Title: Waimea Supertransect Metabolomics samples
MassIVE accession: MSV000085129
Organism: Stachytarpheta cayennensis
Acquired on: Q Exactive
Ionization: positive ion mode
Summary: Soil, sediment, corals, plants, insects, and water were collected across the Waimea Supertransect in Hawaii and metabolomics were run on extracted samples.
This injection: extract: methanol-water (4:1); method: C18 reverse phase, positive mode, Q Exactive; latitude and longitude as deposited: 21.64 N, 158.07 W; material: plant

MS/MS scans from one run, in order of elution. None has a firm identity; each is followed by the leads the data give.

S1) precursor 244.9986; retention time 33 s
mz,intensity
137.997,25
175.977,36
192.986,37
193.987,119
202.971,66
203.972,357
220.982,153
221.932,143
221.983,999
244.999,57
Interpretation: Reads as inorganic or metal-containing ion.

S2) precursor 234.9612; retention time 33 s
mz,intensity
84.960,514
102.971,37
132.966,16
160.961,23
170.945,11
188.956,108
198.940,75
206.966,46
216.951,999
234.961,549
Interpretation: Reads as inorganic or metal-containing ion.

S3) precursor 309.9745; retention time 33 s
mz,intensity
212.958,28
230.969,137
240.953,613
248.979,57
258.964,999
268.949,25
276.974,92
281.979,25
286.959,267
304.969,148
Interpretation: Reads as inorganic or metal-containing ion.

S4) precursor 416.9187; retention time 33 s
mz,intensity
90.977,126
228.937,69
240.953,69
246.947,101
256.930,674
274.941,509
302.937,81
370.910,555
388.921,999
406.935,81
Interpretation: Reads as inorganic or metal-containing ion.

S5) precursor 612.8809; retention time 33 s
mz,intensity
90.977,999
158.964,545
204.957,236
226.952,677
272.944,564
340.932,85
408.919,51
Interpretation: Reads as inorganic or metal-containing ion.

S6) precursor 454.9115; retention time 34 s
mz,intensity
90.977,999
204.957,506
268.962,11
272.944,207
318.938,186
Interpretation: Reads as inorganic or metal-containing ion.

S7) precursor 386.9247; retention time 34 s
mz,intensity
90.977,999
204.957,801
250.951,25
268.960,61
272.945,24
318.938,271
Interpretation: Reads as inorganic or metal-containing ion.

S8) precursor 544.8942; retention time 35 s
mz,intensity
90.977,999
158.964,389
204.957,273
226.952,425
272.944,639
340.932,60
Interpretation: Reads as inorganic or metal-containing ion.

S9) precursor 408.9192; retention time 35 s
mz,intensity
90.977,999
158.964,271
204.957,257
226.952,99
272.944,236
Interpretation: Reads as inorganic or metal-containing ion.

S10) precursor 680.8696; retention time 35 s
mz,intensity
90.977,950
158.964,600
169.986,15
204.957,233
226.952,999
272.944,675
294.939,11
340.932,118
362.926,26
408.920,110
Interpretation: Reads as inorganic or metal-containing ion.

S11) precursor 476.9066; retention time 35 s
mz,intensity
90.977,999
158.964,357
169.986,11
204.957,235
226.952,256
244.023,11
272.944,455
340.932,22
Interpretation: Reads as inorganic or metal-containing ion.

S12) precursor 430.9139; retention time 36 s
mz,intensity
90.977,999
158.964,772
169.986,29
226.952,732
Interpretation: Likely salt cluster ion: C6H6O12Na7+.

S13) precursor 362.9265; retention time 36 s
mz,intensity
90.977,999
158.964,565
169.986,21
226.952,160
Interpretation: Likely salt cluster ion: C5H5O10Na6+.

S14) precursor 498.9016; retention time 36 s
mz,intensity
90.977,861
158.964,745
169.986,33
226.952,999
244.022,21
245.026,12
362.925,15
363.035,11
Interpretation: Likely salt cluster ion: C7H3O10F6Na6+.

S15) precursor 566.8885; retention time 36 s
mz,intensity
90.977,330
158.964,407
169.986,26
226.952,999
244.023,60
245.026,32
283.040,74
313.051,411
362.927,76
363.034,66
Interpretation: Reads as inorganic or metal-containing ion.

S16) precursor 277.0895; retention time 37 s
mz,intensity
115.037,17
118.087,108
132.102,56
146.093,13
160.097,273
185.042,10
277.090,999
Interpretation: Composition C9H18NaO8+; not identified further. This ion alone may not settle the call.

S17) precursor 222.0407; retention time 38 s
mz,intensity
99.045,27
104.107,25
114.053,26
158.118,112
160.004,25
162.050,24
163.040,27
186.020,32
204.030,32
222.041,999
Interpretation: Best ion formula, uncertain: C5H13NNaO5S+.

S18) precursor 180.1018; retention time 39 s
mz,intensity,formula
80.050,18,C5H6N+
85.029,7,C4H5O2+
101.060,10,C5H9O2+
108.012,7,
120.081,7,C8H10N+
121.089,100,C8H11N+•
138.066,8,
152.038,6,
162.091,11,C10H12NO+
180.102,999,C10H14NO2+ precursor
Interpretation: [M+H]+ of C10H13NO2; best candidate, uncertain: 3-methyl-3-pyridin-3-ylbutanoic acid, CC(C)(CC(=O)O)c1cccnc1. Class: Pyridines and derivatives.
Candidates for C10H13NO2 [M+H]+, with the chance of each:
- 3-methyl-3-pyridin-3-ylbutanoic acid, CC(C)(CC(=O)O)c1cccnc1 0.64
- Sulcatin, Cc1cc[n+](C)cc1CCC(=O)[O-] 0.19
- something else 0.17

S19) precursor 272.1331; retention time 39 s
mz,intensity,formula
75.045,420,C3H7O2+
85.029,966,C4H5O2+
91.040,836,C3H7O3+
93.055,999,C3H9O3+
97.029,585,C5H5O2+
127.039,491,C6H7O3+
145.050,737,C6H9O4+
163.060,556,C6H11O5+
255.134,74,
272.132,122,C9H22NO8+ precursor
Interpretation: [M+NH4]+ of C9H18O8; a weak lead is 2-(alpha-galactosyl)glycerol, OCC(CO)OC1OC(CO)C(O)C(O)C1O or something close to it. Class: Glycerolipids.
Candidates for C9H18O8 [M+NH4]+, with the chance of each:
- 2-(alpha-galactosyl)glycerol, OCC(CO)OC1OC(CO)C(O)C(O)C1O 0.60
- OCC(O)COC1OC(CO)C(O)C(O)C1O 0.19
- something else 0.21

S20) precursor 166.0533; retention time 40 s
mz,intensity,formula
84.081,332,C5H10N+
102.022,55,
107.074,53,
108.012,733,C2H6NO2S+
120.081,113,
121.089,78,
124.087,94,
142.967,67,
148.076,164,
166.054,999,C5H12NO3S+ precursor
Interpretation: Likely formula C5H11NO3S ([M+H]+, ion C5H12NO3S+).
Candidates, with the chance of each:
- 2-(1-hydroxypropan-2-ylamino)ethanesulfonic acid, CC(CO)NCCS(=O)(=O)O as [M+H-H2O]+ 0.18
- 2-(prop-2-enylamino)ethanesulfonic acid, C=CCNCCS(=O)(=O)O as [M+H]+ 0.15
- something else 0.67

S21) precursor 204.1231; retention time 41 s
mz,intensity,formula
85.029,155,C4H5O2+
99.045,32,C5H7O2+
102.092,126,C5H12NO+
126.055,34,C6H8NO2+
128.951,180,
138.055,23,C7H8NO2+
144.066,17,C6H10NO3+
145.050,74,C6H9O4+
146.962,48,
204.123,999,C9H18NO4+ precursor
Interpretation: Composition C9H18NO4+; not identified further. This scan alone may not settle the call.

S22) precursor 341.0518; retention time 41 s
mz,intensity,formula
90.871,36,
115.037,999,C3H8NaO3+
146.094,40,
149.021,105,
212.071,34,
212.983,68,
230.994,257,
249.004,224,C6H10NaO7S+
299.722,40,
341.052,359,C9H18NaO10S+ precursor
Interpretation: [M+Na]+ of C9H18O10S; probably O=S(=O)(O)CC1OC(OCC(O)CO)C(O)C(O)C1O or a near isomer. Class: Glycerolipids.
Candidates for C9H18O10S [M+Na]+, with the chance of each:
- O=S(=O)(O)CC1OC(OCC(O)CO)C(O)C(O)C1O 0.70
- O=S(=O)(O)CC1OC(OC(CO)CO)C(O)C(O)C1O 0.13
- something else 0.17

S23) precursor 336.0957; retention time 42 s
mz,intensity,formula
75.045,452,C3H7O2+
85.029,80,C4H5O2+
93.055,999,C3H9O3+
97.029,56,C5H5O2+
99.045,86,C5H7O2+
109.029,173,C6H5O2+
127.039,227,C6H7O3+
191.001,410,C6H7O5S+
209.012,175,C6H9O6S+
265.040,109,
Interpretation: [M+NH4]+ of C9H18O10S; a weak lead is O=S(=O)(O)CC1OC(OCC(O)CO)C(O)C(O)C1O or something close to it. Class: Glycerolipids.
Candidates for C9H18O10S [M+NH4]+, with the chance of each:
- O=S(=O)(O)CC1OC(OCC(O)CO)C(O)C(O)C1O 0.68
- O=S(=O)(O)CC1OC(OC(CO)CO)C(O)C(O)C1O 0.09
- something else 0.23

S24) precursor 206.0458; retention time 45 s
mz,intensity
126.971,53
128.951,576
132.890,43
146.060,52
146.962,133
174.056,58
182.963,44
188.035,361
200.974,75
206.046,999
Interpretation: Likely iron adduct ion: FeC4H14N4O2+.

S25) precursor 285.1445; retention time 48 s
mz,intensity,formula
197.092,121,C9H13N2O3+
224.116,61,C11H16N2O3+•
225.124,74,C11H17N2O3+ (piece *N=C1CC(O)(CO)CC(NC=CC)=C1OC)
226.131,37,C11H18N2O3+•
239.103,113,C11H15N2O4+
239.139,73,C12H19N2O3+
252.110,116,C12H16N2O4+•
253.118,16,C12H17N2O4+
270.121,164,C12H18N2O5+•
285.144,999,C13H21N2O5+ precursor
Interpretation: [M+H]+ of C13H20N2O5, probably Palythene, CC=CNC1=C(OC)C(=NCC(=O)O)CC(O)(CO)C1. Class: Carboxylic acids and derivatives.
Candidates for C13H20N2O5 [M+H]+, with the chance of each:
- Palythene, CC=CNC1=C(OC)C(=NCC(=O)O)CC(O)(CO)C1 0.76
- something else 0.24

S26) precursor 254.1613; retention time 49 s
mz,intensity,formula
98.060,24,
125.071,35,
166.134,14,
167.118,79,C9H15N2O+
182.012,24,
194.129,134,C10H16N3O+
195.113,999,C10H15N2O2+
212.140,12,
237.135,62,C11H17N4O2+
254.161,941,C11H20N5O2+ precursor
Interpretation: [M+H]+ of C11H19N5O2; a weak lead is Verpacamide A, NC(N)=NCCCC1NC(=O)C2CCCN2C1=O or something close to it. Class: Carboxylic acids and derivatives.
Candidates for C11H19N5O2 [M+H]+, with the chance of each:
- Verpacamide A, NC(N)=NCCCC1NC(=O)C2CCCN2C1=O 0.60
- something else 0.40

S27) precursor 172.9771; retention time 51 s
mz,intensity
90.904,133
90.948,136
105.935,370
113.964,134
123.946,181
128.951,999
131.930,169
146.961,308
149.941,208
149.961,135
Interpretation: Reads as inorganic or metal-containing ion.

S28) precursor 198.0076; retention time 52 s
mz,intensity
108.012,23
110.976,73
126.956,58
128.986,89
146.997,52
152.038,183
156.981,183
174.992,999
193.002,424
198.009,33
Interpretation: Reads as metal adduct ion.

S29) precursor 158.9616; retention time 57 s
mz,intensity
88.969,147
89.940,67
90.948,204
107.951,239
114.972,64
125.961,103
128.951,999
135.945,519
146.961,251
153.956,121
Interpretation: Reads as inorganic or metal-containing ion.

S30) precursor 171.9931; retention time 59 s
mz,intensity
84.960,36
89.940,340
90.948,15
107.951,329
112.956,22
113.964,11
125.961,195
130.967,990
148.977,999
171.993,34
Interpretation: Reads as inorganic or metal-containing ion.
